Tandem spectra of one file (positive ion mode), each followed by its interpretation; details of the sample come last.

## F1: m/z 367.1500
Big peaks (over 50%): [349.138 [C17H21N2O6+ loss of H2O] / 367.150 [precursor]]
Mid-size peaks (15 to 50%): [303.089 / 303.128 / 321.142 / 331.124 / 335.124 [C16H19N2O6+ loss of CH4O] / 349.099 / 350.123 [C17H20NO7+ loss of NH3]]
Small peaks (up to 15%): [157.101 [C12H13+] / 173.096 [C12H13O+ loss of C5H10N2O6] / 201.090 [C13H13O2+ loss of C4H10N2O5] / 215.106 [C14H15O2+ loss of C3H8N2O5] / 229.084 / 243.100 / 257.116 / 275.094 / 285.114 / 289.115 [C12H19NO7+•] / 307.129 [C15H19N2O5+ loss of C2H4O2] / 321.095 / 331.085]
Call: Best ion formula, uncertain: C17H23N2O7+. A better scan would help confirm this. Retention 176 s.

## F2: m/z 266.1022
Big peaks (over 50%): [206.118 / 248.092 [C13H14NO4+ loss of H2O] / 248.129 / 266.102 [precursor]]
Mid-size peaks (15 to 50%): [174.091 [C11H12NO+ loss of C2H4O4] / 204.102 [C12H14NO2+ loss of CH2O3] / 220.098 [C12H14NO3+ loss of CH2O2] / 220.133 / 221.093]
Small peaks (up to 15%): [176.107 [C11H14NO+ loss of C2H2O4] / 178.086 [C10H12NO2+ loss of C3H4O3] / 178.159 / 192.102 [C11H14NO2+ loss of C2H2O3] / 202.085 [C12H12NO2+ loss of CH2O2 + H2O] / 202.122 / 206.081 [C11H12NO3+ loss of C2H4O2] / 230.081 [C13H12NO3+ loss of 2 H2O] / 230.118 / 234.112 / 238.107 [C12H16NO4+ loss of CO] / 248.167 / 249.125]
Call: C13H16NO5+; most likely C13H15NO5 as [M+H]+. No structure assigned. Retention 177 s.

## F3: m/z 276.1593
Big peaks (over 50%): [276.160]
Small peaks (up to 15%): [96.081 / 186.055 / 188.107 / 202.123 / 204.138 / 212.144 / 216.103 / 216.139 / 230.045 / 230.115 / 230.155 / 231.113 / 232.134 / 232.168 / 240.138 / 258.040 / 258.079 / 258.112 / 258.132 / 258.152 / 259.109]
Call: Best ion formula, uncertain: C16H22NO3+. Retention 178 s.

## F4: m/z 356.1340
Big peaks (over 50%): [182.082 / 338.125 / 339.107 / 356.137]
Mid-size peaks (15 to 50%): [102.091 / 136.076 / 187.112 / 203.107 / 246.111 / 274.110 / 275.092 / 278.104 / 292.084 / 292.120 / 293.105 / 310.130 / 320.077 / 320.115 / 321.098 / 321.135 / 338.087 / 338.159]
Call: Mass differences fit NH3 to 339.107, H2O to 338.125, CH2O2 to 310.130. Candidate ion formulas, none certain: C16H22NO8+ (46% of fragment height). Under C16H22NO8+: fragment formulas: 339.107 C16H19O8+, 338.125 C16H20NO7+, 275.092 C15H15O5+, 203.107 C13H15O2+, 187.112 C13H15O+, 182.082 C9H12NO3+, 136.076 C8H10NO+, 102.091 C5H12NO+. Retention 179 s.

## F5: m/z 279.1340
Big peaks (over 50%): [279.135 [precursor]]
Mid-size peaks (15 to 50%): [219.057 / 261.124 [C14H17N2O3+ loss of H2O]]
Small peaks (up to 15%): [95.049 [C6H7O+ loss of C8H12N2O3] / 124.076 [C7H10NO+ loss of C7H9NO3] / 145.101 [C11H13+ loss of C3H6N2O4] / 149.023 [C8H5O3+ loss of C6H14N2O] / 159.081 [C11H11O+ loss of C3H8N2O3] / 173.096 [C12H13O+ loss of C2H6N2O3] / 188.108 [C12H14NO+ loss of C2H5NO3] / 190.122 [C12H16NO+ loss of C2H3NO3] / 216.102 [C13H14NO2+ loss of CH5NO2] / 219.116 / 229.097 [C13H13N2O2+ loss of CH6O2] / 233.131 / 234.112 [C13H16NO3+ loss of CH3NO] / 235.144 [C13H19N2O2+ loss of CO2] / 243.116 / 247.108 [C13H15N2O3+ loss of CH4O] / 261.086 / 261.160 / 262.107 [C14H16NO4+ loss of NH3]]
Call: Best ion formula, uncertain: C14H19N2O4+. A better scan would help confirm this. Retention 179 s.

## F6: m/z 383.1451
Big peaks (over 50%): [301.108 / 319.121 / 347.118 / 365.132 / 383.144 [precursor]]
Mid-size peaks (15 to 50%): [159.080 [C11H11O+] / 173.096 [C12H13O+] / 187.076 [C12H11O2+ loss of C5H12N2O6] / 201.090 [C13H13O2+ loss of C4H10N2O6] / 213.091 [C14H13O2+ loss of C3H10N2O6] / 227.107 [C15H15O2+ loss of C2H8N2O6] / 231.102 [C14H15O3+ loss of C3H8N2O5] / 255.101 [C16H15O3+ loss of CH8N2O5] / 257.117 [C16H17O3+ loss of CH6N2O5] / 259.095 / 273.113 [C16H17O4+ loss of CH6N2O4] / 291.132 / 305.109 / 319.081 [C16H15O7+ loss of CH8N2O] / 329.104 / 337.135 / 366.119 [C17H20NO8+ loss of NH3]]
Call: Best ion formula, uncertain: C17H23N2O8+. Retention 180 s.

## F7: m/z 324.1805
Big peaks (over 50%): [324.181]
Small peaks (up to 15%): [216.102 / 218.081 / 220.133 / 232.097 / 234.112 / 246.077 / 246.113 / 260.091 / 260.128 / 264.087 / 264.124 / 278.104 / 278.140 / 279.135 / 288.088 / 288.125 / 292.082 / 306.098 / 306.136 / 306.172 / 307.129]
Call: Best ion formula, uncertain: C17H26NO5+. A better scan would help confirm this. Retention 180 s.

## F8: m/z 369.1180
Big peaks (over 50%): [305.105 / 333.096 [C17H17O7+ loss of 2 H2O] / 351.115 / 351.154]
Mid-size peaks (15 to 50%): [173.096 [C12H13O+ loss of C5H8O8] / 187.112 [C13H15O+ loss of C4H6O8] / 201.091 [C13H13O2+ loss of C4H8O7] / 203.069 [C12H11O3+ loss of C5H10O6] / 213.091 [C14H13O2+ loss of C3H8O7] / 215.107 [C14H15O2+ loss of C3H6O7] / 217.086 [C13H13O3+ loss of C4H8O6] / 231.101 [C14H15O3+ loss of C3H6O6] / 241.087 [C15H13O3+ loss of C2H8O6] / 243.102 [C15H15O3+ loss of C2H6O6] / 245.079 / 259.096 [C15H15O4+ loss of C2H6O5] / 277.109 / 287.092 [C16H15O5+ loss of CH6O4] / 287.129 / 291.089 / 323.117 / 352.143]
Call: Best ion formula, uncertain: C17H21O9+. Retention 181 s.

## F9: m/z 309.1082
Big peaks (over 50%): [291.097 [C14H15N2O5+ loss of H2O] / 291.134 / 309.107 [precursor]]
Mid-size peaks (15 to 50%): [113.035 [C4H5N2O2+ loss of C10H12O4] / 123.079 / 141.055 [C7H9O3+ loss of C7H8N2O3] / 162.091 [C10H12NO+ loss of C4H5NO5] / 175.075 [C11H11O2+ loss of C3H6N2O4] / 220.097 [C12H14NO3+ loss of C2H3NO3] / 246.076 [C13H12NO4+ loss of CH5NO2] / 246.113 / 247.144 / 263.138 / 264.087 [C13H14NO5+ loss of CH3NO] / 273.123 / 292.081 [C14H14NO6+ loss of NH3] / 292.118]
Small peaks (up to 15%): [95.049 [C6H7O+] / 203.070 [C12H11O3+ loss of C2H6N2O3] / 218.082 [C12H12NO3+ loss of C2H5NO3] / 248.092 [C13H14NO4+ loss of CH3NO2] / 263.101]
Call: Best ion formula, uncertain: C14H17N2O6+. Retention 182 s.

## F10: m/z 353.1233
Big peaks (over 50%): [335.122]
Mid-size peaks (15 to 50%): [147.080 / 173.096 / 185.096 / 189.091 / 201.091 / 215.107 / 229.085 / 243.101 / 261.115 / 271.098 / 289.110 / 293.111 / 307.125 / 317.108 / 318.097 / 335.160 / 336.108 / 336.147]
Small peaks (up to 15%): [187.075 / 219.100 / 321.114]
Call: Best ion formula, uncertain: C17H21O8+. Retention 183 s.

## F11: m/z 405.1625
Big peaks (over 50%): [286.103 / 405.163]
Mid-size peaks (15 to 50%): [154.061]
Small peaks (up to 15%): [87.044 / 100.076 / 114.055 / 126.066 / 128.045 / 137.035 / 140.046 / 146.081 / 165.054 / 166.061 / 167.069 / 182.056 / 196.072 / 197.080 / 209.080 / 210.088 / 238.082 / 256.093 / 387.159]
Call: Small ions: 154.061 C6H8N3O2+, 146.081 C6H12NO3+, 126.066 C5H8N3O+, 100.076 C5H10NO+. Candidate ion formulas, none certain: C15H25N4O9+ (97% of fragment height). Retention 183 s.

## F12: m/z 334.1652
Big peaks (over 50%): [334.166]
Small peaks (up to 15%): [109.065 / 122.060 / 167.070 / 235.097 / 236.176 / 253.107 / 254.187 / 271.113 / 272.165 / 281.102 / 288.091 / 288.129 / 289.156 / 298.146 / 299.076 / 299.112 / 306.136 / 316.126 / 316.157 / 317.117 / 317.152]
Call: Best ion formula, uncertain: C18H24NO5+. A better scan would help confirm this. Retention 184 s.

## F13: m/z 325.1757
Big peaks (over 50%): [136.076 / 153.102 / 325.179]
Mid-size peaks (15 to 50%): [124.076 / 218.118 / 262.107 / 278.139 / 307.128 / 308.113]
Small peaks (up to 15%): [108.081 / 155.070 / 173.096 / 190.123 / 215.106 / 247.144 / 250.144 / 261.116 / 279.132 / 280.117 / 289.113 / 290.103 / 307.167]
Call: Mass differences fit C2H7N to 280.117, C2H5NO2 to 250.144. Small ions: 155.070 C8H11O3+, 153.102 C8H13N2O+, 136.076 C8H10NO+, 124.076 C7H10NO+, 108.081 C7H10N+. Possible markers: 136.076 (tyrosine immonium). Retention 187 s.

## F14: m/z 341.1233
Big peaks (over 50%): [231.101 [C14H15O3+ loss of C2H6O5] / 277.109 / 305.106 / 323.120]
Mid-size peaks (15 to 50%): [145.101 [C11H13+ loss of C5H8O8] / 161.096 [C11H13O+ loss of C5H8O7] / 173.096 [C12H13O+ loss of C4H8O7] / 175.076 [C11H11O2+ loss of C5H10O6] / 187.112 [C13H15O+ loss of C3H6O7] / 189.091 [C12H13O2+ loss of C4H8O6] / 203.071 [C12H11O3+ loss of C4H10O5] / 203.106 [C13H15O2+ loss of C3H6O6] / 213.092 [C14H13O2+ loss of C2H8O6] / 215.107 [C14H15O2+ loss of C2H6O6] / 217.086 [C13H13O3+ loss of C3H8O5] / 259.097 [C15H15O4+ loss of CH6O4] / 278.103 / 287.092 [C16H15O5+ loss of 3 H2O] / 295.123 / 306.098 / 323.160 / 324.108]
Call: C16H21O8+; most likely C16H20O8 as [M+H]+. No structure assigned. Retention 189 s.

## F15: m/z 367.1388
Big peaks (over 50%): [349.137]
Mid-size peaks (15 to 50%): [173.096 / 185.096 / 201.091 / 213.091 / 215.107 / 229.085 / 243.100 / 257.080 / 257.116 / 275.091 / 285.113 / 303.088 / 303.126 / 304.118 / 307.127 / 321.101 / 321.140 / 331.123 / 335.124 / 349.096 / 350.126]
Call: Composition C18H23O8+; not identified further. A better scan would help confirm this. Retention 190 s.

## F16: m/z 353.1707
Big peaks (over 50%): [353.172 [precursor]]
Mid-size peaks (15 to 50%): [219.114 [C12H15N2O2+ loss of C5H10O4]]
Small peaks (up to 15%): [95.049 [C6H7O+] / 159.081 [C11H11O+ loss of C6H14N2O5] / 173.096 [C12H13O+ loss of C5H12N2O5] / 187.112 [C13H15O+ loss of C4H10N2O5] / 189.090 [C12H13O2+ loss of C5H12N2O4] / 201.091 [C13H13O2+ loss of C4H12N2O4] / 215.106 [C14H15O2+ loss of C3H10N2O4] / 229.086 [C14H13O3+ loss of C3H12N2O3] / 243.102 [C15H15O3+ loss of C2H10N2O3] / 247.098 / 261.114 / 271.097 [C16H15O4+ loss of CH10N2O2] / 289.110 / 290.103 / 307.125 / 317.107 / 321.109 / 335.122 / 335.161 [C17H23N2O5+ loss of H2O] / 336.110]
Call: Best ion formula, uncertain: C17H25N2O6+. A better scan would help confirm this. Retention 191 s.
Candidates for C17H24N2O6 [M+H]+, with the chance of each: CCn1c(=O)c(=O)n(CC(O)C(O)C(O)CO)c2cc(C)c(C)cc21: 0.16; COC(=O)CCN(CCOC(C)=O)c1cc(NC(C)=O)ccc1OC: 0.05; none of these: 0.79

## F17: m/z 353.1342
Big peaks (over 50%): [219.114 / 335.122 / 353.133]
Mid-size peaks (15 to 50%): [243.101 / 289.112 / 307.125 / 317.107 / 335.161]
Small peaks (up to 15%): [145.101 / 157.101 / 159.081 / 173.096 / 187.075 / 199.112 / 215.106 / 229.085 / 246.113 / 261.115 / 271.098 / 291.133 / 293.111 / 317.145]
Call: Best ion formula, uncertain: C16H21N2O7+. Retention 191 s.

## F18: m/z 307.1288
Big peaks (over 50%): [307.129 [precursor]]
Mid-size peaks (15 to 50%): [289.118 [C15H17N2O4+ loss of H2O]]
Small peaks (up to 15%): [131.086 [C10H11+ loss of C5H8N2O5] / 145.102 [C11H13+ loss of C4H6N2O5] / 173.096 [C12H13O+ loss of C3H6N2O4] / 187.111 / 201.090 / 215.105 / 218.118 [C13H16NO2+ loss of C2H3NO3] / 243.103 / 244.097 [C14H14NO3+ loss of CH5NO2] / 245.133 / 246.113 [C14H16NO3+ loss of CH3NO2] / 247.107 [C13H15N2O3+ loss of C2H4O2] / 257.092 [C14H13N2O3+ loss of CH6O2] / 261.122 / 262.106 / 271.105 / 275.103 [C14H15N2O4+ loss of CH4O] / 289.081 / 289.154 / 290.103 [C15H16NO5+ loss of NH3]]
Call: Best ion formula, uncertain: C15H19N2O5+. Retention 195 s.

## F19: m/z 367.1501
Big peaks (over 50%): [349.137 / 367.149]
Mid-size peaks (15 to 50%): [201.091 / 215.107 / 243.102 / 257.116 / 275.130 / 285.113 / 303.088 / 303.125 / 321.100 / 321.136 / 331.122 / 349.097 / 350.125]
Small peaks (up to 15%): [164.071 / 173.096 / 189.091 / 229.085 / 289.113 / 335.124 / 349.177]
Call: Best ion formula, uncertain: C17H23N2O7+. A better scan would help confirm this. Retention 197 s.

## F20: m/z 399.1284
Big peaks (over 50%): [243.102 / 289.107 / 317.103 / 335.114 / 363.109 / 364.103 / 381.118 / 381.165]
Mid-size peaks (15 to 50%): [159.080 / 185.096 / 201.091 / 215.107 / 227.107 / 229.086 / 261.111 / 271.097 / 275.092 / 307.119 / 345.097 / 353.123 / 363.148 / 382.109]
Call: Reads as calcium adduct ion (CaC15H28O8Na+). Retention 198 s.

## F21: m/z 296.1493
Big peaks (over 50%): [296.151 [precursor]]
Mid-size peaks (15 to 50%): [250.108 [C13H16NO4+ loss of C2H6O] / 250.144 [C14H20NO3+ loss of CH2O2] / 278.103]
Small peaks (up to 15%): [105.070 [C8H9+ loss of C7H13NO5] / 124.076 [C7H10NO+ loss of C8H12O4] / 132.081 [C9H10N+ loss of C6H12O5] / 149.096 [C10H13O+ loss of C5H9NO4] / 160.076 [C10H10NO+ loss of C5H12O4] / 165.091 [C10H13O2+ loss of C5H9NO3] / 190.122 [C12H16NO+ loss of C3H6O4] / 191.106 [C12H15O2+ loss of C3H7NO3] / 192.102 [C11H14NO2+ loss of C4H8O3] / 204.101 [C12H14NO2+ loss of C3H8O3] / 208.133 [C12H18NO2+ loss of C3H4O3] / 222.112 [C12H16NO3+ loss of C3H6O2] / 232.097 [C13H14NO3+ loss of C2H8O2] / 238.108 [C12H16NO4+ loss of C3H6O] / 254.139 [C13H20NO4+ loss of C2H2O] / 278.140 [C15H20NO4+ loss of H2O] / 278.175 / 279.125]
Call: C15H22NO5+; most likely C15H21NO5 as [M+H]+. No structure assigned. Retention 199 s.

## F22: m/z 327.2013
Big peaks (over 50%): [89.060 [C4H9O2+] / 133.086 [C6H13O3+ loss of C8H18O5]]
Small peaks (up to 15%): [87.044 / 107.070 / 173.096 / 175.075 / 177.112 [C8H17O4+ loss of C6H14O4] / 189.091 / 191.106 / 203.070 / 217.086 / 235.095 / 245.080 / 263.090 / 264.124 / 281.104 / 291.088 / 291.125 / 309.100 / 309.143 / 310.130 / 327.200 [precursor]]
Call: [M+H]+ of C14H30O8; probably heptaethylene glycol, OCCOCCOCCOCCOCCOCCOCCO or a near isomer. Retention 199 s.
Candidates for C14H30O8 [M+H]+, with the chance of each: heptaethylene glycol, OCCOCCOCCOCCOCCOCCOCCO: 0.14; none of these: 0.86

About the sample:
Source given for the study: environmental samples
Acquired on: Q Exactive
Study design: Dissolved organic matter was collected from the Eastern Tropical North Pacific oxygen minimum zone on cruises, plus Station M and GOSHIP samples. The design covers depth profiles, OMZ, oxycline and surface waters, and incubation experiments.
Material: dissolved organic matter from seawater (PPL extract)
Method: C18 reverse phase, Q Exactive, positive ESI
Extract: solid phase extraction (PPL), methanol
Project: Lab ETNP 2017 and 2018
Accession: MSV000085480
